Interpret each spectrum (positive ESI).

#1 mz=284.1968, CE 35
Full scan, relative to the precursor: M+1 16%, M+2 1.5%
strong (>30%): 193.134 [C11H17N2O+ loss of C3H9NO2] 239.139 [C12H19N2O3+ loss of C2H7N]
medium (5-30%): 221.129 [C12H17N2O2+ loss of C2H9NO] 241.840
What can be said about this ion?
Ion formula probably C14H26N3O3+. Retention time: 87 s.

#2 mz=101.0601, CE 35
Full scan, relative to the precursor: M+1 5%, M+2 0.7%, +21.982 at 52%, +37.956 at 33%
strong (>30%): 59.050 [C3H7O+ loss of C2H2O] 101.060 [precursor]
weak (<5%): 73.029
What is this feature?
Ion formula probably C5H9O2+. Retention time: 88 s.
Structure candidates for C5H8O2 [M+H]+, most likely first: Allyl acetate, C=CCOC(C)=O, p=0.33; not listed, p=0.67

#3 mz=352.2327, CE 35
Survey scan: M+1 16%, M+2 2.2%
strong (>30%): 173.081 [C8H13O4+ loss of C8H21NO3] 207.159 [C10H23O4+ loss of C6H11NO3]
medium (5-30%): 55.055 [C4H7+] 89.060 [C4H9O2+] 101.060 [C5H9O2+] 101.097 [C6H13O+] 111.044 [C6H7O2+] 129.055 [C6H9O3+] 133.086 [C6H13O3+] 145.122 [C8H17O2+] 151.097 [C6H15O4+] 155.070 [C8H11O3+ loss of C8H23NO4] 157.086 [C8H13O3+ loss of C8H21NO4] 189.149 [C10H21O3+ loss of C6H13NO4] 261.133 317.196 335.206
weak (<5%): 57.071 [C4H9+] 67.055 73.065 83.050 [C5H7O+] 83.086 85.029 87.045 107.071 113.060 127.076 142.123 226.940 229.144
Annotation?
[M+NH4]+ of C16H30O7; best candidate, uncertain: 6-[2-[2-(2-butoxyethoxy)ethoxy]ethoxy]-6-oxohexanoic acid, CCCCOCCOCCOCCOC(=O)CCCCC(=O)O. Retention time: 88 s.
Structure candidates for C16H30O7 [M+NH4]+, most likely first: 6-[2-[2-(2-butoxyethoxy)ethoxy]ethoxy]-6-oxohexanoic acid, CCCCOCCOCCOCCOC(=O)CCCCC(=O)O, p=0.55; not listed, p=0.45

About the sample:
MS platform: Q Exactive
Sample metadata: material: standard mix of compounds in water; method: HILIC positive mode DDA; run type: standard; sample source: Standards; chromatography: HILIC; SeQuant ZIC- pHILIC (150 x 2.1mm,5um)
Study: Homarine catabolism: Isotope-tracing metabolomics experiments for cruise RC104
